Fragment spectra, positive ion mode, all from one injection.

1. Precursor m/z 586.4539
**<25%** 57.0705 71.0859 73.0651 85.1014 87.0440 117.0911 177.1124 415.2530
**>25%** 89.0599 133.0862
[M+NH4]+ of C29H60O10; a weak lead is CCCCCCCCCCCOCCOCCOCCOCCOCCOCCOCCOCCOCCO or something close to it. tR 263 s.
Ranked candidates for C29H60O10 [M+NH4]+: CCCCCCCCCCCOCCOCCOCCOCCOCCOCCOCCOCCOCCO: 0.61; other: 0.39
Peaks: 57.0705 C4H9+; 71.0859 C5H11+; 85.1014 C6H13+; 89.0599 C4H9O2+; 133.0862 C6H13O3+; 177.1124 C8H17O4+

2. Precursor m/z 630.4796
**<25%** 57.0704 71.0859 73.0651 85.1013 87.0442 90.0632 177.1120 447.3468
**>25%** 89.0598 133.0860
[M+NH4]+ of C31H64O11; a weak lead is CCCCCCCCCCCOCCOCCOCCOCCOCCOCCOCCOCCOCCOCCO or something close to it. tR 261 s.
Ranked candidates for C31H64O11 [M+NH4]+: CCCCCCCCCCCOCCOCCOCCOCCOCCOCCOCCOCCOCCOCCO: 0.60; other: 0.40
Peaks: 57.0704 C4H9+; 71.0859 C5H11+; 85.1013 C6H13+; 87.0442 C4H7O2+; 89.0598 C4H9O2+; 133.0860 C6H13O3+; 177.1120 C8H17O4+

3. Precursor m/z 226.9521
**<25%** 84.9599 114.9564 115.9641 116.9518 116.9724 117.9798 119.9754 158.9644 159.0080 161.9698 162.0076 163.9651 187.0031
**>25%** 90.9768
Likely inorganic or metal-containing ion. tR 261 s.

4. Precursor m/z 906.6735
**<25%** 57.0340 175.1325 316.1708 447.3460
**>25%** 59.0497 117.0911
[M+NH4]+ of C45H92O16, probably CC(O)COC(C)COC(C)COC(C)COC(C)COC(C)COC(C)COC(C)COC(C)COC(C)COC(C)COC(C)COC(C)COC(C)COC(C)CO. Likely class: Organooxygen compounds. tR 265 s.
Ranked candidates for C45H92O16 [M+NH4]+: CC(O)COC(C)COC(C)COC(C)COC(C)COC(C)COC(C)COC(C)COC(C)COC(C)COC(C)COC(C)COC(C)COC(C)COC(C)CO: 0.78; other: 0.22
Peaks: 57.0340 C3H5O+; 59.0497 C3H7O+; 117.0911 C6H13O2+; 175.1325 C9H19O3+; 447.3460 C28H47O4+

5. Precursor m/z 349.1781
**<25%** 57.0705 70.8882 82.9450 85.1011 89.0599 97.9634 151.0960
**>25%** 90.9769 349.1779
By mass alone: 89.0599 C4H9O2+, 85.1011 C6H13+, 57.0705 C4H9+. tR 263 s.

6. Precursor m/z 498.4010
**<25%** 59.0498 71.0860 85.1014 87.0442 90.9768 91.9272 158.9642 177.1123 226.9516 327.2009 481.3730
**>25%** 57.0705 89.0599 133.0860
[M+NH4]+ of C25H52O8; a weak lead is CCCCCCCCCCCOCCOCCOCCOCCOCCOCCOCCO or something close to it. tR 265 s.
Ranked candidates for C25H52O8 [M+NH4]+: CCCCCCCCCCCOCCOCCOCCOCCOCCOCCOCCO: 0.68; other: 0.32
Peaks: 57.0705 C4H9+; 59.0498 C3H7O+; 71.0860 C5H11+; 85.1014 C6H13+; 87.0442 C4H7O2+; 89.0599 C4H9O2+; 133.0860 C6H13O3+; 177.1123 C8H17O4+; 327.2009 C14H31O8+; 481.3730 C25H53O8+ (loss of NH3)

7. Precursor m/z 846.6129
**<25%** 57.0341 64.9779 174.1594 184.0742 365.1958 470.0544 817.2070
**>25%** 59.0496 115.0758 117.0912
Tentative composition C42H88NO15+. tR 261 s.
Ranked candidates for C42H84O15 [M+NH4]+: CC(O)COC(C)COC(C)COC(C)COC(C)COC(C)COC(C)COC(C)COC(C)COC(C)COC(C)COC(C)COC(C)COCC1CO1 (in silico): 0.07; CC(CO)OCC(C)OCC(C)OCC(C)OCC(C)OCC(C)OCC(C)OCC(C)OCC(C)OCC(C)OCC(C)OCC(C)OCC(C)OCC1CO1 (in silico): 0.03; other: 0.90
Peaks: 57.0341 C3H5O+; 59.0496 C3H7O+; 115.0758 C6H11O2+; 117.0912 C6H13O2+; 184.0742 C9H12O4+•; 365.1958 C20H29O6+

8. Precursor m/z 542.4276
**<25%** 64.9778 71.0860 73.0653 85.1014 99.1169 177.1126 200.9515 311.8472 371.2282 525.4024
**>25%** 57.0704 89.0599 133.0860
[M+NH4]+ of C27H56O9; a weak lead is CCCCCCCCCCCOCCOCCOCCOCCOCCOCCOCCOCCO or something close to it. tR 262 s.
Ranked candidates for C27H56O9 [M+NH4]+: CCCCCCCCCCCOCCOCCOCCOCCOCCOCCOCCOCCO: 0.60; other: 0.40
Peaks: 57.0704 C4H9+; 71.0860 C5H11+; 85.1014 C6H13+; 89.0599 C4H9O2+; 99.1169 C7H15+; 133.0860 C6H13O3+; 177.1126 C8H17O4+; 371.2282 C16H35O9+

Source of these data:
Species: Homo sapiens
Mass spectrometer: Q Exactive
Extract: ethanol-water (9:1)
Method: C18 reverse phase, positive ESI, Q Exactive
Run type: standard
Repository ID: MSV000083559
